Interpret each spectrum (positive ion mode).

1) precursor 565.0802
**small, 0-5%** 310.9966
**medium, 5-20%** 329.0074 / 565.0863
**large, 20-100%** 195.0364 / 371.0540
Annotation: Ranked ion formulas (unconfirmed): C27H22N2O8PS+ (score 0.10, explains 100%). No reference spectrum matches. Retention time: 243 s.

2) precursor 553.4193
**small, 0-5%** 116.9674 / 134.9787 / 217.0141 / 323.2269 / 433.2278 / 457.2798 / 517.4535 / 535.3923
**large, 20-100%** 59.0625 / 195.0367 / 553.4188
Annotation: Tentative composition C31H57N2O6+. This ion alone may not settle the call. Retention time: 239 s.

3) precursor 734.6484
**medium, 5-20%** 267.2678 [C18H35O+]
**large, 20-100%** 341.3048 [C21H41O3+] / 359.3154 [C21H43O4+] / 376.3419 [C21H46NO4+]
Annotation: A weak lead: MG 18:0, C21H42O4, [2M+NH4]+. This ion alone may not settle the call. Confidence 0.70. Retention time: 223 s.

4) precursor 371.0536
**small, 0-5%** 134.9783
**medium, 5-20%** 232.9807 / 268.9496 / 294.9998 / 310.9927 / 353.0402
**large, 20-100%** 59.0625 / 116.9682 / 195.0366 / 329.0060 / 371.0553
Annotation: Reads as metal adduct ion. Confidence 0.78. Retention time: 245 s.

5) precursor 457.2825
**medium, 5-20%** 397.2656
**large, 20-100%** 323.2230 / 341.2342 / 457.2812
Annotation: Mass differences fit C2H4O2 to 397.2656. Ranked ion formulas (unconfirmed): C30H37N2O2+ (score 0.20, explains 88%). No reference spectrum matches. Retention time: 218 s.

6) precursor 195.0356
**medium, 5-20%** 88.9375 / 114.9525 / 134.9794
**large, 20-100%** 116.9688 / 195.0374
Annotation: Reads as inorganic or metal-containing ion. Confidence 0.80. Retention time: 217 s.

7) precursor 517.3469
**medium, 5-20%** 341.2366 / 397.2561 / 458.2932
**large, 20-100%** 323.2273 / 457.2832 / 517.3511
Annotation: The ion is C29H50NaO6+. This ion alone may not settle the call. Some main peaks are unassigned, so the spectrum may be mixed. Retention time: 239 s.

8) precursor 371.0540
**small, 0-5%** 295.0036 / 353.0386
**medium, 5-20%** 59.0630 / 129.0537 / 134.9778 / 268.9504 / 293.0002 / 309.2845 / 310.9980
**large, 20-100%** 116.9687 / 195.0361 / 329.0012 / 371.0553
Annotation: Reads as metal adduct ion. Confidence 0.78. Retention time: 217 s.

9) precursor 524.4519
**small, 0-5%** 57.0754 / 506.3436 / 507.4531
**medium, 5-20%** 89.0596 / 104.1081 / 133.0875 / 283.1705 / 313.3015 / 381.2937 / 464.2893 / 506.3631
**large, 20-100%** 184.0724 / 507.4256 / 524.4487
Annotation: Mass differences fit NH3 to 507.4256. By mass alone: 104.1081 C5H14NO+, 89.0596 C4H9O2+. No formula scored well. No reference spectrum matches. Retention time: 218 s.

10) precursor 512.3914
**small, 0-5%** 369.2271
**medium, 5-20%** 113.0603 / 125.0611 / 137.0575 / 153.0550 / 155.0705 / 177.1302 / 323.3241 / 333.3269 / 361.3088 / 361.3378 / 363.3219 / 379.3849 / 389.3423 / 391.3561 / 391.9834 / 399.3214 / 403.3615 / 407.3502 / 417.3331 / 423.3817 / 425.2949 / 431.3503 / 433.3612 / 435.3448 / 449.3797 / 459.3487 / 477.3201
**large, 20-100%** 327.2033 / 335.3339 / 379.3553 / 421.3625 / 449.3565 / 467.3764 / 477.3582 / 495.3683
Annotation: Mass differences fit NH3 to 495.3683, H2O + NH3 to 477.3582. By mass alone: 125.0611 C7H9O2+. No formula scored well. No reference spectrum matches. Retention time: 238 s.

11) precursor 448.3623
**small, 0-5%** 195.0304 / 196.0482 / 253.0907
**medium, 5-20%** 59.0633 / 95.0920 / 129.0543 [C6H9O3+] / 195.0389 / 372.0631 / 383.3173 [C23H43O4+ (loss of CH7NO2)] / 390.0660
**large, 20-100%** 341.3030 / 395.3187 [C24H43O4+ (loss of 2 H2O + NH3)] / 413.3256 [C24H45O5+ (loss of H2O + NH3)] / 431.3379 [C24H47O6+ (loss of NH3)] / 448.3644 [C24H50NO6+ (precursor)]
Annotation: Tentative composition C24H50NO6+. Retention time: 220 s.

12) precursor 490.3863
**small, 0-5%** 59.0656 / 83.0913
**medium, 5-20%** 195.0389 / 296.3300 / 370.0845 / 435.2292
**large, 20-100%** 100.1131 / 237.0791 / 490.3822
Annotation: By mass alone: 100.1131 C6H14N+. Ranked ion formulas (unconfirmed): C30H52NO4+ (score 0.29, explains 56%). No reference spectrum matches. Retention time: 238 s.

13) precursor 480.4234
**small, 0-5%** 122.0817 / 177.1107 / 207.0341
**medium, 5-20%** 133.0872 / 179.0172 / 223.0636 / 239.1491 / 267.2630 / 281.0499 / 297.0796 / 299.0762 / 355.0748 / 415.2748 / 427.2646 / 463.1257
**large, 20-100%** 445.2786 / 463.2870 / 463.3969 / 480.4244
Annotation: The ion is C26H58NO6+. This scan alone may not settle the call. Retention time: 223 s.

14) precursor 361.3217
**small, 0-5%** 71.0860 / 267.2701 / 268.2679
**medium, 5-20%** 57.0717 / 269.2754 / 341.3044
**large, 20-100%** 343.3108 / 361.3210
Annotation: The ion is C21H43O4+. What was isolated is the M+2 isotope of that ion. Retention time: 222 s.

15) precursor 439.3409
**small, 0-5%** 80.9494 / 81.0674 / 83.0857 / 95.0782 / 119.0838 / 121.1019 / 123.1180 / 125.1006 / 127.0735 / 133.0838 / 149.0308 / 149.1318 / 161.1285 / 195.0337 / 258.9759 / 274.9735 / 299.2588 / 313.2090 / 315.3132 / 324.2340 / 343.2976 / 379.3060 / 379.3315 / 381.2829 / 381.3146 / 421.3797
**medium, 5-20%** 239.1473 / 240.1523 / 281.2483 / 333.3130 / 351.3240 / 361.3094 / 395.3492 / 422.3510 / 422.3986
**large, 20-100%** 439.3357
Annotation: By mass alone: 123.1180 C9H15+, 121.1019 C9H13+, 83.0857 C6H11+. No formula scored well. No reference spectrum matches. Retention time: 249 s.

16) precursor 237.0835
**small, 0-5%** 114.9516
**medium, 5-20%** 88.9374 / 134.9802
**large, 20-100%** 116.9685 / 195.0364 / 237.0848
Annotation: Reads as calcium adduct ion (CaC8H21O3S+). Confidence 0.93. Retention time: 247 s.

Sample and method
Organism: Homo sapiens
Sample metadata: material: fasted plasma; clinical group: bipolar disorder (type I); method: positive mode QTOF
Dataset: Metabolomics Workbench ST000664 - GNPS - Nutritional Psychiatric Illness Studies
